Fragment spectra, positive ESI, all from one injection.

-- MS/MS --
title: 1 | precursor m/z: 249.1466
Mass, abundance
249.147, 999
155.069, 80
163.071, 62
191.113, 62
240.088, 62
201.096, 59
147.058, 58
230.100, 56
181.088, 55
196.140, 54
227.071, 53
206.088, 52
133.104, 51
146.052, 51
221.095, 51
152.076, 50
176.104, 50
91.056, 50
Tentative composition C13H22NaO3+. RT = 3.6 min

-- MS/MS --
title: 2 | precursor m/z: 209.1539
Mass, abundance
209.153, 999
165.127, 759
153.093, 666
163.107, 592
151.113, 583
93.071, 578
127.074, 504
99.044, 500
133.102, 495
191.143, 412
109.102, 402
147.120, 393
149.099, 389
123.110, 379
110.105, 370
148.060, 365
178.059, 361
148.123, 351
Ion formula C13H21O2+; adduct and structure open. Much of the strong signal is not assigned to this ion. RT = 3.6 min

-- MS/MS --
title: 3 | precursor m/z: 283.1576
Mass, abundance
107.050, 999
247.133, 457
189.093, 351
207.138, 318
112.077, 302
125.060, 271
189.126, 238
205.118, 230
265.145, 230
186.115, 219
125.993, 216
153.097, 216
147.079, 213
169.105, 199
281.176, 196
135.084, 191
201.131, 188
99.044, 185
Fragments with one fitting formula: 107.050 C7H7O+. RT = 3.6 min

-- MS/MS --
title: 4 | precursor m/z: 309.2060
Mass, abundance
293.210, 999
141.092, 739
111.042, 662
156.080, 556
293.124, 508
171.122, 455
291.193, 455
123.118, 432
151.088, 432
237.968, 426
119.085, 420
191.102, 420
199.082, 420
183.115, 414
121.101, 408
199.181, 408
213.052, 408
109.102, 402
Tentative composition C18H29O4+. Much of the strong signal is not assigned to this ion. RT = 3.6 min

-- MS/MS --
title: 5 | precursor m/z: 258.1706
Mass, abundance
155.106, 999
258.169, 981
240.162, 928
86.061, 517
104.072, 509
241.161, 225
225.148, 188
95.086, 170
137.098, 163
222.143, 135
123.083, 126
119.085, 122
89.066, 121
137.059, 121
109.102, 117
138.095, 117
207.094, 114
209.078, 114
C13H24NO4+; most likely C13H23NO4 as [M+H]+. No structure assigned. RT = 3.7 min

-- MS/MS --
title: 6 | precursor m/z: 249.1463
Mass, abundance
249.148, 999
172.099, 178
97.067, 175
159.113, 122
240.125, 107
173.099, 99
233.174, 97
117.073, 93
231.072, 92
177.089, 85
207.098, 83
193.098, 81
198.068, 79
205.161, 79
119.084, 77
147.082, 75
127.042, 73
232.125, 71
Tentative composition C13H22NaO3+. A better scan would help confirm this. RT = 3.7 min

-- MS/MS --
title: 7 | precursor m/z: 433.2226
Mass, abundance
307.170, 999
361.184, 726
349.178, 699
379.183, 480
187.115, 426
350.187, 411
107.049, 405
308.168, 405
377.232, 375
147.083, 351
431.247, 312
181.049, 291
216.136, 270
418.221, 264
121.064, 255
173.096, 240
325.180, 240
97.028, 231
Tentative composition C24H33O7+. RT = 3.7 min

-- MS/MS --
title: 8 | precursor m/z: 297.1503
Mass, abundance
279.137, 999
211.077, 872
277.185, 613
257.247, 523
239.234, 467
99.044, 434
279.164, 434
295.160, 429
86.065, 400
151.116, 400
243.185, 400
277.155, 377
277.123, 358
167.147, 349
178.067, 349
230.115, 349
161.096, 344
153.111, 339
Ion formula C19H21O3+; adduct and structure open. A better scan would help confirm this. Much of the strong signal is not assigned to this ion. RT = 3.7 min

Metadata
Source: Homo sapiens
MS platform: maXis
Preparation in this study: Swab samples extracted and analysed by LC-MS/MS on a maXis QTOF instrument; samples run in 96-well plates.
Material: skin of right hand
Data set: Amazon skin and environmental samples
Tags: Amazon, skin, environment
